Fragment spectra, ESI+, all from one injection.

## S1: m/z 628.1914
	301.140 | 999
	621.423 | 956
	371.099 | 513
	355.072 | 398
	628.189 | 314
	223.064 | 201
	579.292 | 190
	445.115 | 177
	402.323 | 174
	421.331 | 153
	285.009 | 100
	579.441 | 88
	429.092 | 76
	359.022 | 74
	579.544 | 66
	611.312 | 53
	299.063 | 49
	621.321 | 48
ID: Reads as siloxane background ion. This scan alone may not settle the call. (p = 0.90). Observed at 233 s.

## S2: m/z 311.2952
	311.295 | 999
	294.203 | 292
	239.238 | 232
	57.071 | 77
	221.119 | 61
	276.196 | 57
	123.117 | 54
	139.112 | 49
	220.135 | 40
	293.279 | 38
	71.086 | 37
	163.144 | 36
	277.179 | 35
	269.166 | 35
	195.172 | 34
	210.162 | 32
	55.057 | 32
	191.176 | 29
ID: Composition C20H39O2+; not identified further. This scan alone may not settle the call. Observed at 235 s.

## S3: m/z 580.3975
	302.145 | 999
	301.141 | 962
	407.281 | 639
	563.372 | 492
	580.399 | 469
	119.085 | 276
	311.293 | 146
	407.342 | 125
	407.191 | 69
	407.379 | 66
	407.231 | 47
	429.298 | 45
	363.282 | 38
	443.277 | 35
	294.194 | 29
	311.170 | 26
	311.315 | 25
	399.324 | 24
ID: Precursor loses NH3 to 563.372. Formula candidates: C29H59NO8P+, score 0.67. Assuming C29H59NO8P+: assigned ions: 563.372 C29H56O8P+, 311.293 C20H39O2+, 301.141 C11H26O7P+, 119.085 C9H11+. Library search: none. Observed at 236 s.

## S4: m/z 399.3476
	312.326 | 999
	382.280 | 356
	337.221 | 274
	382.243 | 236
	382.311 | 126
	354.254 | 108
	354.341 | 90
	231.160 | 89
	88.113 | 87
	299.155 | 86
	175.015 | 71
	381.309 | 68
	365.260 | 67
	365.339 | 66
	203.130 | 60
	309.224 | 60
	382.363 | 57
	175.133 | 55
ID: Tentative composition C24H47O4+. The call may need more than this one scan. Observed at 238 s.

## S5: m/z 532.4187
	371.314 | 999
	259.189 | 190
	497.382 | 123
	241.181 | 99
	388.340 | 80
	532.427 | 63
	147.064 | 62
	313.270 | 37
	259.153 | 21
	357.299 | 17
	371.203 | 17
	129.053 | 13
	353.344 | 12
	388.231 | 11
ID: Precursor loses H2O + NH3 to 497.382. Formula candidates: C29H58NO7+, score 0.28. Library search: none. Observed at 251 s.

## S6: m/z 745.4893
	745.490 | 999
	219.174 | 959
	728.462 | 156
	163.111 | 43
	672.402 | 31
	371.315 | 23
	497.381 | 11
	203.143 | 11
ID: Tentatively CC(C)(C)c1cc(Cn2c(=O)n(Cc3cc(C(C)(C)C)c(O)c(C(C)(C)C)c3)c(=O)n(Cc3cc(C(C)(C)C)c(O)c(C(C)(C)C)c3)c2=O)ccc1O (C44H61N3O6, [M+NH4]+). Likely class: Benzene and substituted derivatives. (p = 0.67). Observed at 251 s.
Fragment ions: m/z 163.111 C11H15O+; m/z 219.174 C15H23O+; m/z 728.462 C44H62N3O6+ (loss of NH3); m/z 745.490 C44H65N4O6+ (precursor)
Possible structures for C44H61N3O6 [M+NH4]+ (probability): CC(C)(C)c1cc(Cn2c(=O)n(Cc3cc(C(C)(C)C)c(O)c(C(C)(C)C)c3)c(=O)n(Cc3cc(C(C)(C)C)c(O)c(C(C)(C)C)c3)c2=O)ccc1O (0.67); none of these (0.33)

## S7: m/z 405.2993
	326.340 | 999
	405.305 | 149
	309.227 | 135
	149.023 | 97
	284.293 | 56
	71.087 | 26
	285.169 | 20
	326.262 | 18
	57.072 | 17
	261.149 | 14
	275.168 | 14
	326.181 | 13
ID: Tentative composition C25H41O4+. This scan alone may not settle the call. Some main peaks are unassigned, so the spectrum may be mixed. Observed at 258 s.

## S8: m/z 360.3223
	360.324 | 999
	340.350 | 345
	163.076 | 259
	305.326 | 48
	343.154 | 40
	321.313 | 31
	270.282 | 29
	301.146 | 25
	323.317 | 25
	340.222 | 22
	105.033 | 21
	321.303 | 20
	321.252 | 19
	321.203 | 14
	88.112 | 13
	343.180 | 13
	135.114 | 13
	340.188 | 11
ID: Tentative composition C22H43NNaO+. This scan alone may not settle the call. Observed at 270 s.

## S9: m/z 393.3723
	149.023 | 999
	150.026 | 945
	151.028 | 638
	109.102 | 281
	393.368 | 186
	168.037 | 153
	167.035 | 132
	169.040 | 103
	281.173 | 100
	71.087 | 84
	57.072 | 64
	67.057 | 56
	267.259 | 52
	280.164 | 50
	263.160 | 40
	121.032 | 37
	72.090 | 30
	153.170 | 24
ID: Tentative composition C26H49O2+. Another ion of the same compound would help confirm this. Some main peaks are unassigned, so the spectrum may be mixed. Observed at 273 s.

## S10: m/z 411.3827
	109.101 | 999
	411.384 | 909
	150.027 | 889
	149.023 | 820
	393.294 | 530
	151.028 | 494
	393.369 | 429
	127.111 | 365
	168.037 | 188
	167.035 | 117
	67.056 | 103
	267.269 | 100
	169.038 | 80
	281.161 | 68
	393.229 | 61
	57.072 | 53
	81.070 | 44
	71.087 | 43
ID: Composition C26H51O3+; not identified further. Observed at 273 s.

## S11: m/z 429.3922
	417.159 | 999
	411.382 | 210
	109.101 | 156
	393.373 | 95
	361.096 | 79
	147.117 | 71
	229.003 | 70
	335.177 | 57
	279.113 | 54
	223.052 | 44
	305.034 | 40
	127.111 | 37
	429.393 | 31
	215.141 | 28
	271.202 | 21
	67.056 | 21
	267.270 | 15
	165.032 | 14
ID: Tentative composition C26H53O4+. Some main peaks are unassigned, so the spectrum may be mixed. Observed at 273 s.

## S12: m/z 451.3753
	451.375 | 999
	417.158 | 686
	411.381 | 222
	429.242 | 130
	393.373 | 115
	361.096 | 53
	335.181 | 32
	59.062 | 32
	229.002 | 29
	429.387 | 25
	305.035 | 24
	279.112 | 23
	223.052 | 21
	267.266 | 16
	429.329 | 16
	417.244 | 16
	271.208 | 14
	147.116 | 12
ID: Composition C26H52NaO4+; not identified further. Another ion of the same compound would help confirm this. Observed at 273 s.

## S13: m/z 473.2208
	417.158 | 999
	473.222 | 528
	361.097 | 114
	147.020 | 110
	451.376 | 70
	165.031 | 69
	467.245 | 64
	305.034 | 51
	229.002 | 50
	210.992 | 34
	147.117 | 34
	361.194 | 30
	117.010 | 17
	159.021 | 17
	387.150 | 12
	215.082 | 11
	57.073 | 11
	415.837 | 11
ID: Precursor loses C4H8 to 417.158. Formula candidates: C23H39O6P2+, score 0.15. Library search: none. Observed at 274 s.

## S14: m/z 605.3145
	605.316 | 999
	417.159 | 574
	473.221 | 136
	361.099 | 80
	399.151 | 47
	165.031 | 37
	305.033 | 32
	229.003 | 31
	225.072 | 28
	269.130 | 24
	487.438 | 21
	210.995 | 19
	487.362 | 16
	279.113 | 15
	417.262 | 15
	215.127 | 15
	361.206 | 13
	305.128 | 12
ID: Likely formula C33H50O6P2 ([M+H]+, ion C33H51O6P2+). (p = 0.73). Observed at 274 s.
Fragment ions: m/z 229.003 C5H11O6P2+; m/z 269.130 C14H22O3P+; m/z 305.033 C11H15O6P2+; m/z 417.159 C19H31O6P2+; m/z 605.316 C33H51O6P2+ (precursor)
Possible structures for C33H50O6P2 [M+H]+ (probability): Bis (2,4-di-tert-butylphenyl) pentaerythritol diphosphite, CC(C)(C)c1ccc(OP2OCC3(CO2)COP(Oc2ccc(C(C)(C)C)cc2C(C)(C)C)OC3)c(C(C)(C)C)c1 (0.30); CC(C)(C)c1cccc(C(C)(C)C)c1OP1OCC2(CO1)COP(Oc1c(C(C)(C)C)cccc1C(C)(C)C)OC2 (0.11); CC(C)Cc1ccc(OP2OCC3(COP(Oc4ccc(C(C)(C)C)cc4CC(C)C)OC3)CO2)c(C(C)(C)C)c1 (0.08); none of these (0.51)

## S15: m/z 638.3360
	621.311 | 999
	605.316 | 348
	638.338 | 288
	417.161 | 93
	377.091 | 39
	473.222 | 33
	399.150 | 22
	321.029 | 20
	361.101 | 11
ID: Tentative composition C33H54NO7P2+. Another ion of the same compound would help confirm this. (p = 0.73). Observed at 274 s.
Fragment ions: m/z 621.311 C33H51O7P2+ (loss of NH3); m/z 638.338 C33H54NO7P2+ (precursor)

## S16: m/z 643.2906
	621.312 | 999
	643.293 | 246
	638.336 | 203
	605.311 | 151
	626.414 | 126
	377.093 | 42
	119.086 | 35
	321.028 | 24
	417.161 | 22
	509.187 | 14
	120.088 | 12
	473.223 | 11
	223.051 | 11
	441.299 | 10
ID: Tentative composition C33H50NaO7P2+. Some main peaks are unassigned, so the spectrum may be mixed. Observed at 274 s.

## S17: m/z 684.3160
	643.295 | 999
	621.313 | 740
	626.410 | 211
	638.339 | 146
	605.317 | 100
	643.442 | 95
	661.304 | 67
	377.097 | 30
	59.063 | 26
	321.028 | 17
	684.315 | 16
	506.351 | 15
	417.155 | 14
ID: Tentative composition C35H53NNaO7P2+. Another ion of the same compound would help confirm this. (p = 0.69). Observed at 274 s.
Fragment ions: m/z 605.317 C33H51O6P2+ (loss of C2H2NNaO); m/z 621.313 C33H51O7P2+ (loss of C2H2NNa); m/z 684.315 C35H53NNaO7P2+ (precursor)

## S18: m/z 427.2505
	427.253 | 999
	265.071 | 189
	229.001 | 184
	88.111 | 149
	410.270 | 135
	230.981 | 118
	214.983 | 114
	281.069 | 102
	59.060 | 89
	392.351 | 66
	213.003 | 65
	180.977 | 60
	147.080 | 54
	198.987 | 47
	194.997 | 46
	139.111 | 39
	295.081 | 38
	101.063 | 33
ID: Low-mass fragments fit 88.111 C5H14N+, 59.060 C2H7N2+. No confident formula. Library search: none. Observed at 275 s.

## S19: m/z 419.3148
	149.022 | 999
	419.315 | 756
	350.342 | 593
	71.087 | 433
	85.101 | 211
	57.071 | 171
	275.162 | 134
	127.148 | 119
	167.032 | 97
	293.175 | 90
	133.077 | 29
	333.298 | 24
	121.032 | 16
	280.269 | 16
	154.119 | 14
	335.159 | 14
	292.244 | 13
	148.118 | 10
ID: Tentative composition C26H43O4+. This scan alone may not settle the call. Observed at 278 s.

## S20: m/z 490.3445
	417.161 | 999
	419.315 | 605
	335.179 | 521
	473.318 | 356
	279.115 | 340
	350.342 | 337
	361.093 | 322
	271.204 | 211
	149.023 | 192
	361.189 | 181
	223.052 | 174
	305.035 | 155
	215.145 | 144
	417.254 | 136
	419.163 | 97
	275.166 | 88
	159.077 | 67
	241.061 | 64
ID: Tentative composition C29H49NO3P+. This scan alone may not settle the call. Observed at 278 s.

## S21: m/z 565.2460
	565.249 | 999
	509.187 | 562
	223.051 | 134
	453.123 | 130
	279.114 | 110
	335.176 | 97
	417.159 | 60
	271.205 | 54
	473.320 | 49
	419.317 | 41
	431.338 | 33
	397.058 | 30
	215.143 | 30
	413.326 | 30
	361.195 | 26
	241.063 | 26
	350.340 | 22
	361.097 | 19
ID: Tentative composition C29H43O7P2+. (p = 0.58). Observed at 278 s.
Fragment ions: m/z 215.143 C15H19O+; m/z 223.051 C11H12O3P+; m/z 271.205 C19H27O+; m/z 279.114 C15H20O3P+; m/z 397.058 C17H19O7P2+; m/z 419.317 C26H43O4+; m/z 453.123 C21H27O7P2+; m/z 509.187 C25H35O7P2+ (loss of C4H8); m/z 565.249 C29H43O7P2+ (precursor)

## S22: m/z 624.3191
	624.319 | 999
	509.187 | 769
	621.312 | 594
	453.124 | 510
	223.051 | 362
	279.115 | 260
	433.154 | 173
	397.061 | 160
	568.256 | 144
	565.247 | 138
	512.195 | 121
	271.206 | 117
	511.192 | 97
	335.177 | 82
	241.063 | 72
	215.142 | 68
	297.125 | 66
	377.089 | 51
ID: Precursor loses C4H8 to 568.256, C3H9N to 565.247. No confident formula. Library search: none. Observed at 279 s.

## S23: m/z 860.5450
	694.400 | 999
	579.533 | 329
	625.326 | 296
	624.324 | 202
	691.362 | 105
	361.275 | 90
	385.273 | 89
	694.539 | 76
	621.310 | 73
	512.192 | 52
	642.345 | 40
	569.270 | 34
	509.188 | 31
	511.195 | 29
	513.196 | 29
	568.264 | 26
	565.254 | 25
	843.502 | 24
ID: Tentative composition C48H79NO10P+. Some main peaks are unassigned, so the spectrum may be mixed. Observed at 279 s.

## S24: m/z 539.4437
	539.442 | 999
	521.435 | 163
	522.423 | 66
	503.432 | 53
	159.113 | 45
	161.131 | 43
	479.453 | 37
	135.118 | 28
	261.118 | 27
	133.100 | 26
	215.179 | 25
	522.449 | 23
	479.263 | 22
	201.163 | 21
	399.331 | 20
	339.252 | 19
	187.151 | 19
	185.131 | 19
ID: No confident formula. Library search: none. Observed at 286 s.

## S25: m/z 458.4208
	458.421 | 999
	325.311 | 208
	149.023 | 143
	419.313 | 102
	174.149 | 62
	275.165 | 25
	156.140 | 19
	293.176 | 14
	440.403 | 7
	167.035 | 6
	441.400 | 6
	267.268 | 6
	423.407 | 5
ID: Composition C27H56NO4+; not identified further. Observed at 293 s.

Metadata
Species: Mus musculus
This injection: genotype: ABCA1/ABCG1 double knockout, macrophage specific (LysM Cre); sex: female; material: retinal tissue; method: QTOF positive mode; time: 1 year old
Data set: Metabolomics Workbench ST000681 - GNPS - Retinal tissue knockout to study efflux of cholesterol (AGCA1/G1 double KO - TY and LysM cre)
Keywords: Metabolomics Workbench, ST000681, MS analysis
